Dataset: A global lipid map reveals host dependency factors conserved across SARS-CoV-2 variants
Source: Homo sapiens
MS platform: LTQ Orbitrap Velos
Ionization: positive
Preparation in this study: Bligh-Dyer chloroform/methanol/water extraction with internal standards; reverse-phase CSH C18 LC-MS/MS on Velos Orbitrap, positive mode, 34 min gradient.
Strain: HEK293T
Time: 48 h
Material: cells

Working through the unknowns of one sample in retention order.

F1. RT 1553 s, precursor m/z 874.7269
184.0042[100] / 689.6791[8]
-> Composition C50H101NO8P+; not identified further. This scan alone may not settle the call.

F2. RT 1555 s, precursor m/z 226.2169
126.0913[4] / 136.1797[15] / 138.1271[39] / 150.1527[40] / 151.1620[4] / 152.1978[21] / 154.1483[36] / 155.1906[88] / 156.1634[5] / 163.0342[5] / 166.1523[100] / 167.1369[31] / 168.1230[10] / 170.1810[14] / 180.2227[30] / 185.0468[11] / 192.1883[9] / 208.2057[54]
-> Tentative composition C14H28NO+. This scan alone may not settle the call. Some main peaks are unassigned, so the spectrum may be mixed.

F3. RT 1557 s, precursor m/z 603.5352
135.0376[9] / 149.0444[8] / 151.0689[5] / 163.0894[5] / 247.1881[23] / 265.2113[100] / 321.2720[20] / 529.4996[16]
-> Tentative composition C39H71O4+. This scan alone may not settle the call. Some main peaks are unassigned, so the spectrum may be mixed.

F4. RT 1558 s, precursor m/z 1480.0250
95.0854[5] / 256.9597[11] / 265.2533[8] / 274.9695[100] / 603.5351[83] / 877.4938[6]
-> Ion C81H150NaO17P2+, likely [M+Na]+ of C81H150O17P2; structure open. Confidence 0.74.
Assigned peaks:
  274.9695 = C3H10NaO9P2+
  265.2533 = C18H33O+
  256.9597 = C3H8NaO8P2+
  95.0854 = C7H11+

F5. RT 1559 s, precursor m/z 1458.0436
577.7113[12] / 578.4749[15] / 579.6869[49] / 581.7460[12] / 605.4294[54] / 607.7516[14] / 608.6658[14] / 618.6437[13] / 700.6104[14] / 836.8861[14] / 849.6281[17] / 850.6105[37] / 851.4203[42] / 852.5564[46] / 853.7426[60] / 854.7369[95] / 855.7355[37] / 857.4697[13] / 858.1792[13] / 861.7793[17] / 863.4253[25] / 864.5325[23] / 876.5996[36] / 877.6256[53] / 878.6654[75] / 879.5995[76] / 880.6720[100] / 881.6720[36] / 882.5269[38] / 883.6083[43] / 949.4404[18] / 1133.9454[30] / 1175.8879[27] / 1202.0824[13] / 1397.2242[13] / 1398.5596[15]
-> Tentative composition C81H151O17P2+. This ion alone may not settle the call. Some main peaks are unassigned, so the spectrum may be mixed.

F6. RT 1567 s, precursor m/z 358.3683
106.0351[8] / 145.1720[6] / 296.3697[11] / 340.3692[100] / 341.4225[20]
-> Tentative composition C22H48NO2+.

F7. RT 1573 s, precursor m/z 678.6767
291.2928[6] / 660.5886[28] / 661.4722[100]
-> Tentative composition C44H88NO3+. This scan alone may not settle the call. Some main peaks are unassigned, so the spectrum may be mixed.

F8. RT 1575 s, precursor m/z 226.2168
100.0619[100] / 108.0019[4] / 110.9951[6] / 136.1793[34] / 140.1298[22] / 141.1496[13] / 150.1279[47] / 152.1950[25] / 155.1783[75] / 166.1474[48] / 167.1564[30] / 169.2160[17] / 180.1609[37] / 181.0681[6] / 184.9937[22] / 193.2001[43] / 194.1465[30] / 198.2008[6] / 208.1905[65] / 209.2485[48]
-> Tentative composition C14H28NO+. This scan alone may not settle the call. Some main peaks are unassigned, so the spectrum may be mixed.

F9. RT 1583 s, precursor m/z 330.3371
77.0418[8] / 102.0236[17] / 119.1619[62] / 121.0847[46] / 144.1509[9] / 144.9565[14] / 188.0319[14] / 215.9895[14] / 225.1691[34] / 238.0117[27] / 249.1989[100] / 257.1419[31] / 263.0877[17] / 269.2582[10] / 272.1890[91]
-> Composition C20H44NO2+; not identified further. Some main peaks are unassigned, so the spectrum may be mixed.

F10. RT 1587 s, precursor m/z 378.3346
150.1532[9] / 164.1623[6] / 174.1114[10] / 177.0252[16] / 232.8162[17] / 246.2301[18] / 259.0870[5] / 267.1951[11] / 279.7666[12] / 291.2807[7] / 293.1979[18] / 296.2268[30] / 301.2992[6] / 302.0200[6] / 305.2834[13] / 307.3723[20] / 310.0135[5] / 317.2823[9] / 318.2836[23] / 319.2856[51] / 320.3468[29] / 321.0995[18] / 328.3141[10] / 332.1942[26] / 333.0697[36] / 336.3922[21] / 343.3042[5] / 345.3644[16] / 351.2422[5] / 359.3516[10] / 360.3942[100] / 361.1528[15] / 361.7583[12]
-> Composition C22H45NNaO2+; not identified further. This ion alone may not settle the call. Some main peaks are unassigned, so the spectrum may be mixed.

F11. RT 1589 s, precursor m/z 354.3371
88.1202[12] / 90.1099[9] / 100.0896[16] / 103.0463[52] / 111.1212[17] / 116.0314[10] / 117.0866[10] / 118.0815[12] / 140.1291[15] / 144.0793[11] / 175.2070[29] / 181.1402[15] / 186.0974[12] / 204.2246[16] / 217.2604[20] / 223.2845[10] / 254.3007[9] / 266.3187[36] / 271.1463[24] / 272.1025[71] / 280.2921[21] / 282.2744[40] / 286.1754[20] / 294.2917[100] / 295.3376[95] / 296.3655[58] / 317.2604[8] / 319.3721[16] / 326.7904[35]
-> Composition C22H44NO2+; not identified further. Some main peaks are unassigned, so the spectrum may be mixed.

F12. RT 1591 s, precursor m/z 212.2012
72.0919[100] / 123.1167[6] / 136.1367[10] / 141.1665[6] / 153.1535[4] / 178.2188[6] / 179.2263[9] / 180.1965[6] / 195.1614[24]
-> Tentative composition C13H26NO+. This scan alone may not settle the call.

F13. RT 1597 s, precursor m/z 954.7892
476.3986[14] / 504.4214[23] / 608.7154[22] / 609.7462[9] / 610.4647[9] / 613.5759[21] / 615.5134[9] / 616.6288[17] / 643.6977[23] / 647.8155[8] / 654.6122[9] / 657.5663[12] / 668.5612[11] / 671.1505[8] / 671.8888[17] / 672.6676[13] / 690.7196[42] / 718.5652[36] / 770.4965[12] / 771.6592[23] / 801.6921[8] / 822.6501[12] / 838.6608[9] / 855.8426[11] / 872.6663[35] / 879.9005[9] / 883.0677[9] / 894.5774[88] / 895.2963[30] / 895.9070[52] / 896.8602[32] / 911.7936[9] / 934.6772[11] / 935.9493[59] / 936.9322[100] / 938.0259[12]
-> Tentative composition C56H109NO8P+. This ion alone may not settle the call.

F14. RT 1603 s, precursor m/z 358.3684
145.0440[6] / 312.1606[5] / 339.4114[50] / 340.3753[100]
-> Tentative composition C22H48NO2+. Some main peaks are unassigned, so the spectrum may be mixed.

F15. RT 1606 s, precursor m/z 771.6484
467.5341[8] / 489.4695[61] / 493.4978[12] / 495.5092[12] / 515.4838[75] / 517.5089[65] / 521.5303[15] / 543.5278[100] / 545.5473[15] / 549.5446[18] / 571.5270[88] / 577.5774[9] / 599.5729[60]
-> Composition C47H88NaO6+; not identified further. This ion alone may not settle the call.

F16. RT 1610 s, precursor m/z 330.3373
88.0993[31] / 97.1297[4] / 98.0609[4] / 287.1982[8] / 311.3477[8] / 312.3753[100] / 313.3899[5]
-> Tentative composition C20H44NO2+. Some main peaks are unassigned, so the spectrum may be mixed.
